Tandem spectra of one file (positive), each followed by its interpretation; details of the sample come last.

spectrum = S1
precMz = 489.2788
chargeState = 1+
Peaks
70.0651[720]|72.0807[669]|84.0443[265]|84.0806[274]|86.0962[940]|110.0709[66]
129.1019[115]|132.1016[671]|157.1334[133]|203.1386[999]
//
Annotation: Ranked ion formulas (unconfirmed): C23H41N2O9+ 0.59. Under C23H41N2O9+: assigned ions: 203.1386 C9H19N2O3+, 157.1334 C8H17N2O+, 132.1016 C6H14NO2+, 129.1019 C6H13N2O+, 86.0962 C5H12N+, 84.0806 C5H10N+, 84.0443 C4H6NO+, 72.0807 C4H10N+, 70.0651 C4H8N+. Elutes at 0.8 min.

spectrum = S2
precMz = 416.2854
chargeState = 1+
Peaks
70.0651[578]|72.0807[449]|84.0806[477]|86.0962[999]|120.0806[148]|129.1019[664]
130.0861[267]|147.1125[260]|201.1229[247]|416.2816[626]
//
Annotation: Ranked ion formulas (unconfirmed): C19H38N5O5+ 0.51. If right, neutral C19H37N5O5, [M+H]+. Under C19H38N5O5+: fragments: 201.1229 C9H17N2O3+, 147.1125 C6H15N2O2+, 130.0861 C6H12NO2+, 129.1019 C6H13N2O+, 120.0806 C8H10N+, 86.0962 C5H12N+, 84.0806 C5H10N+, 72.0807 C4H10N+, 70.0651 C4H8N+. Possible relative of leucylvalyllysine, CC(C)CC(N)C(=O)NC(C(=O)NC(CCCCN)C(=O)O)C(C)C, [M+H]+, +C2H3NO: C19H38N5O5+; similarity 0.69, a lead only. Elutes at 0.8 min.

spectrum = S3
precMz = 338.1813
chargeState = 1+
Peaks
60.0557[181]|70.0650[742] [C4H8N+]|112.0866[110] [C5H10N3+]|116.0703[95] [C5H10NO2+]|119.0488[59] [C8H7O+]|136.0754[371] [C8H10NO+]
158.0921[64] [C6H12N3O2+]|175.1185[277] [C6H15N4O2+]|321.1547[85] [C15H21N4O4+]|338.1812[999] [C15H24N5O4+ precursor]
//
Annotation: Tentatively Arginyltyrosine, N=C(N)NCCCC(N)C(=O)NC(Cc1ccc(O)cc1)C(=O)O or a related isomer (C15H23N5O4, [M+H]+). Likely class: Carboxylic acids and derivatives. Elutes at 0.3 min.
Possible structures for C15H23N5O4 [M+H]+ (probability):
Arginyltyrosine, N=C(N)NCCCC(N)C(=O)NC(Cc1ccc(O)cc1)C(=O)O: 0.25
Kyotorphin, N=C(N)NCCCC(NC(=O)C(N)Cc1ccc(O)cc1)C(=O)O: 0.10
none of these: 0.65

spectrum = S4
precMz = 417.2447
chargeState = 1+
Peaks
70.0651[999] [C4H8N+]|72.0807[284] [C4H10N+]|84.0443[140] [C4H6NO+]|84.0805[110] [C5H10N+]|86.0962[220] [C5H12N+]|112.0866[149] [C5H10N3+]
129.1022[84] [C6H13N2O+]|211.1558[76]|304.1605[100] [C11H22N5O5+]|417.2440[879] [C17H33N6O6+ precursor]
//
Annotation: Tentatively Arg-Glu-Ile, CCC(C)C(NC(=O)C(CCC(=O)O)NC(=O)C(N)CCCN=C(N)N)C(=O)O or a related isomer (C17H32N6O6, [M+H]+). Likely class: Polypeptides. Elutes at 0.5 min.
Possible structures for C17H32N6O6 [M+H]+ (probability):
Arg-Glu-Ile, CCC(C)C(NC(=O)C(CCC(=O)O)NC(=O)C(N)CCCN=C(N)N)C(=O)O: 0.17
Arg-Glu-Leu, CC(C)CC(NC(=O)C(CCC(=O)O)NC(=O)C(N)CCCN=C(N)N)C(=O)O: 0.11
none of these: 0.72

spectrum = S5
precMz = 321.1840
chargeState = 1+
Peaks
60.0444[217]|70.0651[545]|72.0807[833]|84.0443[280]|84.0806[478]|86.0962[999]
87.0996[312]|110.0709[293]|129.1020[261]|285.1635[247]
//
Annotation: Neutral losses: 2 H2O to 285.1635. Ranked ion formulas (unconfirmed): C14H29N2O4S+ 0.60. If right, neutral C14H28N2O4S, [M+H]+. Under C14H29N2O4S+: assigned ions: 285.1635 C14H25N2O2S+, 129.1020 C6H13N2O+, 86.0962 C5H12N+, 84.0806 C5H10N+, 84.0443 C4H6NO+, 72.0807 C4H10N+, 70.0651 C4H8N+, 60.0444 C2H6NO+. Elutes at 0.7 min.

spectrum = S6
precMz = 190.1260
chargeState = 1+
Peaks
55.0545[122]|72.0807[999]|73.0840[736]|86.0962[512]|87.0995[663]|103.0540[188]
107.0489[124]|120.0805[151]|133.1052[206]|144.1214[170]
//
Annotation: Likely formula C9H19NOS ([M+H]+, ion C9H20NOS+). Elutes at 0.5 min.

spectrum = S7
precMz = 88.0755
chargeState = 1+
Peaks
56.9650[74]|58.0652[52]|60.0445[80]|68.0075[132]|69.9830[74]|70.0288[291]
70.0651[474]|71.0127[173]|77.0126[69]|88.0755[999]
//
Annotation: Tentative composition C4H10NO+. This ion alone may not settle the call. Elutes at 0.2 min.

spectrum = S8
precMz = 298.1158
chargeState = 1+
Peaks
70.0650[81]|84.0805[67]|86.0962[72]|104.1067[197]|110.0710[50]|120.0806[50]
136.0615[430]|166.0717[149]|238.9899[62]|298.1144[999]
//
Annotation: Fragments with one fitting formula: 166.0717 C6H8N5O+, 136.0615 C5H6N5+, 120.0806 C8H10N+, 110.0710 C5H8N3+, 104.1067 C5H14NO+, 86.0962 C5H12N+, 84.0805 C5H10N+, 70.0650 C4H8N+. Elutes at 0.5 min.

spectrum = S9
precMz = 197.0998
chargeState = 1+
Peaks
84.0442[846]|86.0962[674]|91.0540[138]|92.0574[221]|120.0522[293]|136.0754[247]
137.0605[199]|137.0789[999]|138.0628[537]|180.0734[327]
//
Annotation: Ion formula C10H14NO3+; adduct and structure open. What was isolated is the M+1 isotope of that ion. Elutes at 0.9 min.

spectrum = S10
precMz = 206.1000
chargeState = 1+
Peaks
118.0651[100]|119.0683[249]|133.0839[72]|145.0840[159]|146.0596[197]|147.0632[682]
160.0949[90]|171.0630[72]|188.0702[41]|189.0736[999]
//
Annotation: Ion formula C11H13N2O2+; adduct and structure open. What was isolated is the M+1 isotope of that ion. Elutes at 0.8 min.

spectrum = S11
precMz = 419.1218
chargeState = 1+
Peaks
57.0701[266] [C4H9+]|71.0854[373] [C5H11+]|72.0806[345] [C4H10N+]|84.0442[469] [C4H6NO+]|86.0962[999] [C5H12N+]|144.0111[304] [C5H6NO2S+]
149.0229[527] [C8H5O3+]|162.0215[280] [C5H8NO3S+]|187.0533[590]|290.0797[641] [C10H16N3O5S+]
//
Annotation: Likely formula C15H22N4O8S ([M+H]+, ion C15H23N4O8S+). Likely class: Carboxylic acids and derivatives. Elutes at 0.7 min.

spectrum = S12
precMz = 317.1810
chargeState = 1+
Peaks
70.0651[210] [C4H8N+]|72.0807[247] [C4H10N+]|75.0552[173] [C2H7N2O+]|84.0442[276] [C4H6NO+]|84.0806[185] [C5H10N+]|86.0962[999] [C5H12N+]
169.0603[187] [C7H9N2O3+]|186.0869[314] [C7H12N3O3+]|200.1390[248] [C9H18N3O2+]|228.1339[185] [C10H18N3O3+]
//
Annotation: Likely formula C13H24N4O5 ([M+H]+, ion C13H25N4O5+). This scan alone may not settle the call. Elutes at 0.8 min.
Possible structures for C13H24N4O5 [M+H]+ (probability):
Gly-Leu-Gln, CC(C)CC(NC(=O)CN)C(=O)NC(CCC(N)=O)C(=O)O: 0.14
Gly-Ile-Gln, CCC(C)C(NC(=O)CN)C(=O)NC(CCC(N)=O)C(=O)O: 0.10
none of these: 0.76

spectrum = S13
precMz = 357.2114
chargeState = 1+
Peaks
70.0651[999] [C4H8N+]|72.0807[86] [C4H10N+]|84.0442[100] [C4H6NO+]|84.0807[110] [C5H10N+]|86.0962[313] [C5H12N+]|110.0711[73] [C5H8N3+]
130.0497[131] [C5H8NO3+]|147.0761[245] [C5H11N2O3+]|244.1288[432] [C10H18N3O4+]|357.2124[249] [C16H29N4O5+ precursor]
//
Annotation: Tentatively Ile-Pro-Gln, CCC(C)C(N)C(=O)N1CCCC1C(=O)NC(CCC(N)=O)C(=O)O or a related isomer (C16H28N4O5, [M+H]+). Elutes at 0.7 min.
Possible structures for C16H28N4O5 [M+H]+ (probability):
Leu-Pro-Gln, CC(C)CC(N)C(=O)N1CCCC1C(=O)NC(CCC(N)=O)C(=O)O: 0.15
Ile-Pro-Gln, CCC(C)C(N)C(=O)N1CCCC1C(=O)NC(CCC(N)=O)C(=O)O: 0.12
none of these: 0.73

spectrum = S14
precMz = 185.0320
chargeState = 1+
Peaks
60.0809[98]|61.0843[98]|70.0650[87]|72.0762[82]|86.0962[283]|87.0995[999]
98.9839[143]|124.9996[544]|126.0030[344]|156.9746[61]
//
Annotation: Tentative composition C5H10KN2O3+. This scan alone may not settle the call. Elutes at 0.3 min.

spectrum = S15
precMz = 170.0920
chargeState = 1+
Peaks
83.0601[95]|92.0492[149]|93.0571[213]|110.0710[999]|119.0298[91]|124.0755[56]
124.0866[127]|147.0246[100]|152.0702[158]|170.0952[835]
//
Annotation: Neutral losses: CH2O2 to 124.0866, C2H4O2 to 110.0710. Ranked ion formulas (unconfirmed): C7H12N3O2+ 0.84. If right, neutral C7H11N3O2, [M+H]+. Under C7H12N3O2+: peaks explained: 124.0866 C6H10N3+, 110.0710 C5H8N3+, 92.0492 C6H6N+, 83.0601 C4H7N2+. Elutes at 0.4 min.

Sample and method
Organism or sample type: Mus musculus
Mass spectrometer: Q Exactive
Preparation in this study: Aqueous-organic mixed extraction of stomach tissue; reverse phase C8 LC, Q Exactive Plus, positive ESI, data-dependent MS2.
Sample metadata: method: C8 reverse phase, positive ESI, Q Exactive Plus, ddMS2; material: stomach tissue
Dataset: Mice GIMap Stomach Positive
